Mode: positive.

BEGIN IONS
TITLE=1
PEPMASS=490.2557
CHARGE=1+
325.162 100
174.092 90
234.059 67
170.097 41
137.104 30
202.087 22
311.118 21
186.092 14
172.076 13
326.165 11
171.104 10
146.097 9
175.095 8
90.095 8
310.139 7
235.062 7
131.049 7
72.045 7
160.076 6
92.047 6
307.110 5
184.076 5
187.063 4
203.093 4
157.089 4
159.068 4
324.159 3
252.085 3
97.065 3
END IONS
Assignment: By mass alone: 146.097 C10H12N+, 72.045 C3H6NO+. Retention 1496 s.

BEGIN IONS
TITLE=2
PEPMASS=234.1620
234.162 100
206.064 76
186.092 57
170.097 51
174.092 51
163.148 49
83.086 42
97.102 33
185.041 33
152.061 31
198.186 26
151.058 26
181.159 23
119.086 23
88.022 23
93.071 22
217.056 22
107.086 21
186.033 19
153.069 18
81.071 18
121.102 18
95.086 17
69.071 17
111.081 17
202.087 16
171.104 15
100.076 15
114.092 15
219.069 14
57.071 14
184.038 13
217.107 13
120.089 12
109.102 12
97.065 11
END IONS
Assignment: Losses from the precursor: HCl to 198.186. By mass alone: 163.148 C12H19+, 121.102 C9H13+, 119.086 C9H11+, 114.092 C6H12NO+, 111.081 C7H11O+, 109.102 C8H13+, 107.086 C8H11+, 100.076 C5H10NO+, 97.102 C7H13+, 97.065 C6H9O+, 95.086 C7H11+, 93.071 C7H9+, 83.086 C6H11+, 81.071 C6H9+, 69.071 C5H9+, 57.071 C4H9+. Retention 1496 s.

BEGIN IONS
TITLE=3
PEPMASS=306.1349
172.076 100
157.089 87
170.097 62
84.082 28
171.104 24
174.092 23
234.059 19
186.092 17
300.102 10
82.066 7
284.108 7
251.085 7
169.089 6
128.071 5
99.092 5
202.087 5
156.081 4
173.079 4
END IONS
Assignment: By mass alone: 84.082 C5H10N+, 82.066 C5H8N+. Candidate ion formulas, none certain: C16H20NO5+ 0.49. Retention 1496 s.

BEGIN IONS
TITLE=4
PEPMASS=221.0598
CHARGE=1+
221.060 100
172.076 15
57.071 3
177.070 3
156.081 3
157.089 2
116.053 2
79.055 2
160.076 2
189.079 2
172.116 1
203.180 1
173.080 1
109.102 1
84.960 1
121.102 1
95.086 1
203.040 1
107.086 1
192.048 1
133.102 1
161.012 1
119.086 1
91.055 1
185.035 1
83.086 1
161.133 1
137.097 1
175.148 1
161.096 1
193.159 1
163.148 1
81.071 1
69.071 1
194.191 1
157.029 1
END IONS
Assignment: Losses from the precursor: CO2 to 177.070. By mass alone: 156.081 C11H10N+, 109.102 C8H13+, 107.086 C8H11+, 95.086 C7H11+, 83.086 C6H11+, 81.071 C6H9+, 79.055 C6H7+, 69.071 C5H9+, 57.071 C4H9+. Retention 1497 s.

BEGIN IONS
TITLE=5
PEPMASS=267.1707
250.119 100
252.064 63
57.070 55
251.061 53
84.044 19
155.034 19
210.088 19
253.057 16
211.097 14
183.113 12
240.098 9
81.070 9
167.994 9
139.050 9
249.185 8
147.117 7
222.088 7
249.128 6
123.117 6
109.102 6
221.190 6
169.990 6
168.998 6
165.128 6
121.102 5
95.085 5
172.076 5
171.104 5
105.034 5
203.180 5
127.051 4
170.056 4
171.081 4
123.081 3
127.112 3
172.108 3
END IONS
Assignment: By mass alone: 147.117 C11H15+, 139.050 C6H7N2O2+, 123.117 C9H15+, 121.102 C9H13+, 109.102 C8H13+, 84.044 C4H6NO+, 81.070 C6H9+, 57.070 C4H9+. Retention 1497 s.

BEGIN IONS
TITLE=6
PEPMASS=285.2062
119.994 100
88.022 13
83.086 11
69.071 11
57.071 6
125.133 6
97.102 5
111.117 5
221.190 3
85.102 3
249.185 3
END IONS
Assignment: By mass alone: 125.133 C9H17+, 97.102 C7H13+, 83.086 C6H11+, 69.071 C5H9+, 57.071 C4H9+. Retention 1497 s.

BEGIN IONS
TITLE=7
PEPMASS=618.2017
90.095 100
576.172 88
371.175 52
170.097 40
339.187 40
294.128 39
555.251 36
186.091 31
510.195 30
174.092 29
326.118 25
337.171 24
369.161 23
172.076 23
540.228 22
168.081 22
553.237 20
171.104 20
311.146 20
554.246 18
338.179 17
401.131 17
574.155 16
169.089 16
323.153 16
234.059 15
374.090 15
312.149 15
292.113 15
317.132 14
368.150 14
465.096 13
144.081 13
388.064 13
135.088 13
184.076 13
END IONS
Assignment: By mass alone: 144.081 C10H10N+. Retention 1497 s.

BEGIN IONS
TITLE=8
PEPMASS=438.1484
174.092 100
159.092 96 C10H11N2+
203.081 53
130.065 50 C9H8N+
261.070 42 C13H13N2O2S+ (loss of C10H11NO2)
170.097 33
311.119 31 C21H15N2O+ (loss of C2H9NO3S)
234.059 30 C12H12NO2S+
188.071 29 C11H10NO2+
186.091 28 C12H12NO+
171.104 24
202.086 24 C12H12NO2+
172.076 17 C11H10NO+
252.068 15
307.111 14 C18H15N2O3+ (loss of C5H9NOS)
146.097 14 C10H12N+
146.060 11 C9H8NO+
97.066 11 C6H9O+
123.081 11 C8H11O+
157.076 10 C10H9N2+
95.086 9 C7H11+
130.159 9
235.064 9
132.081 8 C9H10N+
72.045 8 C3H6NO+
175.096 8
81.070 7 C6H9+
113.060 7 C6H9O2+
109.101 7 C8H13+
83.086 7 C6H11+
121.101 7 C9H13+
121.029 7 C7H5O2+
84.081 7 C5H10N+
184.076 6
144.081 6 C10H10N+
69.045 6 C3H5N2+
END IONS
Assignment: Tentatively CN(C)c1cccc2c(S(=O)(=O)NC(Cc3c[nH]c4ccccc34)C(=O)O)cccc12 (C23H23N3O4S, [M+H]+). Class: Naphthalenes. Retention 1498 s.
Structure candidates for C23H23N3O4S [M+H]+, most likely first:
  CN(C)c1cccc2c(S(=O)(=O)NC(Cc3c[nH]c4ccccc34)C(=O)O)cccc12 56%
  not listed 44%

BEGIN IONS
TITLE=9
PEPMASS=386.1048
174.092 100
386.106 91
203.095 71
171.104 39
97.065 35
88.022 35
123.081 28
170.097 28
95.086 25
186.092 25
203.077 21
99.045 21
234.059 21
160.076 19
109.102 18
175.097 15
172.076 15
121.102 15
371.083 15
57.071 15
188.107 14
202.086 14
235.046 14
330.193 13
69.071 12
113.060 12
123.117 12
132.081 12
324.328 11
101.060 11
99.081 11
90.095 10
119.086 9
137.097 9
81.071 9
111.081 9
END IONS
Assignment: By mass alone: 137.097 C9H13O+, 132.081 C9H10N+, 123.117 C9H15+, 123.081 C8H11O+, 121.102 C9H13+, 119.086 C9H11+, 113.060 C6H9O2+, 111.081 C7H11O+, 109.102 C8H13+, 101.060 C5H9O2+, 99.081 C6H11O+, 99.045 C5H7O2+, 97.065 C6H9O+, 95.086 C7H11+, 81.071 C6H9+, 69.071 C5H9+, 57.071 C4H9+. Candidate ion formulas, none certain: C20H20NO5S+ 0.19; C14H21NNaO10+ 0.10. Retention 1498 s.

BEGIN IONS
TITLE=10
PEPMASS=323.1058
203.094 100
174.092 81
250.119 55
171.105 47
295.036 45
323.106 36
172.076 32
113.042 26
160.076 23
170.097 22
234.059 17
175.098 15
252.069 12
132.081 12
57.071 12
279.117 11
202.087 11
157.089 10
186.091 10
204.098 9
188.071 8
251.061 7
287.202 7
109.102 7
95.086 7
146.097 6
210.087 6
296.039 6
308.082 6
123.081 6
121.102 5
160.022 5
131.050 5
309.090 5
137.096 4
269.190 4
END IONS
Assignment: Losses from the precursor: CO2 to 279.117. By mass alone: 146.097 C10H12N+, 132.081 C9H10N+, 123.081 C8H11O+, 121.102 C9H13+, 109.102 C8H13+, 95.086 C7H11+, 57.071 C4H9+. Retention 1498 s.

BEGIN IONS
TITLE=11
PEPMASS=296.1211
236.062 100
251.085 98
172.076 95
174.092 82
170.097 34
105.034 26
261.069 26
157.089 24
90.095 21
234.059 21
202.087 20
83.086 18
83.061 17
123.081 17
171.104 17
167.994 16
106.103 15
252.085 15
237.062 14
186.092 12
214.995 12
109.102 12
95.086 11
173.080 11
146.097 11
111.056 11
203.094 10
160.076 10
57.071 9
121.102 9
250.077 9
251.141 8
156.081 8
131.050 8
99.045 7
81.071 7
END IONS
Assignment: By mass alone: 156.081 C11H10N+, 111.056 C5H7N2O+, 99.045 C5H7O2+, 95.086 C7H11+, 83.086 C6H11+, 83.061 C4H7N2+, 81.071 C6H9+, 57.071 C4H9+. Retention 1498 s.

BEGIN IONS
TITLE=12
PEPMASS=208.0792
208.079 100 C11H14NOS+ precursor
152.017 50 C7H6NOS+ (loss of C4H8)
166.986 13
57.071 7 C4H9+ (loss of C7H5NOS)
165.091 6
149.133 4
59.050 4 C3H7O+ (loss of C8H7NS)
73.066 3 C4H9O+ (loss of C7H5NS)
95.086 3 C7H11+ (loss of C4H3NOS)
109.102 3 C8H13+ (loss of C3HNOS)
121.102 3 C9H13+ (loss of C2HNOS)
167.994 2
135.117 2
107.086 2 C8H11+ (loss of C3H3NOS)
153.020 2
69.071 2
123.117 2
81.071 2
191.180 2
179.107 2
END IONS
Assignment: Tentative composition C11H14NOS+. Retention 1499 s.
Structure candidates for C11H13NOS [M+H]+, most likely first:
  2-Butyl-1-2-benzisothiazolin-3-one, CCCCn1sc2ccccc2c1=O 42%
  not listed 58%

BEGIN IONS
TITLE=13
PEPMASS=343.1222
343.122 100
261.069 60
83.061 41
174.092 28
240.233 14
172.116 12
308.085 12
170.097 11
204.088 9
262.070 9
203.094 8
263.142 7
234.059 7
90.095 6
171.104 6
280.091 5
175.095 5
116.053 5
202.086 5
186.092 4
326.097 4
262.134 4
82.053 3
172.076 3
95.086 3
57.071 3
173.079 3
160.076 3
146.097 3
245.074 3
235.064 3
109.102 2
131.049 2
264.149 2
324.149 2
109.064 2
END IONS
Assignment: Likely calcium adduct ion: CaC15H26NO3Cl+. Retention 1499 s.

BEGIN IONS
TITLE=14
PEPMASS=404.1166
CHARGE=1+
174.092 100
171.105 80
203.094 61 C12H13NO2+•
170.097 60
234.059 25 C12H12NO2S+ (loss of C8H10O4)
404.114 22 C20H22NO6S+ precursor
160.076 21 C10H10NO+
186.092 20 C12H12NO+
202.087 19 C12H12NO2+
296.174 19
389.093 16
295.167 15
175.096 14
146.097 11 C10H12N+
172.108 10
132.081 9 C9H10N+
172.076 7 C11H10NO+
204.098 7
263.070 6
325.130 6
325.171 6
131.049 6 C9H7O+
157.089 6
156.081 6 C11H10N+
72.045 6 C3H6NO+
57.071 5 C4H9+
184.076 5 C12H10NO+
99.044 4 C5H7O2+
159.068 4
97.065 4 C6H9O+
187.063 4
236.074 4
188.071 4
235.063 4
133.065 4
123.081 3
END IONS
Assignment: Tentative composition C20H22NO6S+. Retention 1499 s.

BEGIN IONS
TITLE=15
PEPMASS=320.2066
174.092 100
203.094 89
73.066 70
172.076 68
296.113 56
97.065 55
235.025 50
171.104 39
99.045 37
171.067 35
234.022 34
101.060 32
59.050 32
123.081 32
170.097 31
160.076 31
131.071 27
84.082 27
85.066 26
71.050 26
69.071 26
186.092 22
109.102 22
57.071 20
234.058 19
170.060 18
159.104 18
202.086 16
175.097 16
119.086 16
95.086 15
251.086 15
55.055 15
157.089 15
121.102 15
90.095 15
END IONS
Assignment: By mass alone: 123.081 C8H11O+, 121.102 C9H13+, 119.086 C9H11+, 109.102 C8H13+, 101.060 C5H9O2+, 99.045 C5H7O2+, 97.065 C6H9O+, 95.086 C7H11+, 85.066 C5H9O+, 84.082 C5H10N+, 73.066 C4H9O+, 71.050 C4H7O+, 69.071 C5H9+, 59.050 C3H7O+, 57.071 C4H9+, 55.055 C4H7+. Candidate ion formulas, none certain: C15H30NO6+ 0.25. Retention 1499 s.

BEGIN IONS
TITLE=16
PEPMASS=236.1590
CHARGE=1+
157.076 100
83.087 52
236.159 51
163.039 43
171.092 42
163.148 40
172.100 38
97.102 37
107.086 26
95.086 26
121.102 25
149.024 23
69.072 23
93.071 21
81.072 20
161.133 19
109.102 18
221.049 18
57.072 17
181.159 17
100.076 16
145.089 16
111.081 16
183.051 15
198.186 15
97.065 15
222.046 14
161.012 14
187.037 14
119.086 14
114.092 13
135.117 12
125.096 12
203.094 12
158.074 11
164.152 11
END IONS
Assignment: By mass alone: 163.148 C12H19+, 161.133 C12H17+, 114.092 C6H12NO+. Retention 1499 s.

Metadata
Source given for the study: environmental samples
Run details: method: amino acid targeted analysis; material: fracking fluid
Study: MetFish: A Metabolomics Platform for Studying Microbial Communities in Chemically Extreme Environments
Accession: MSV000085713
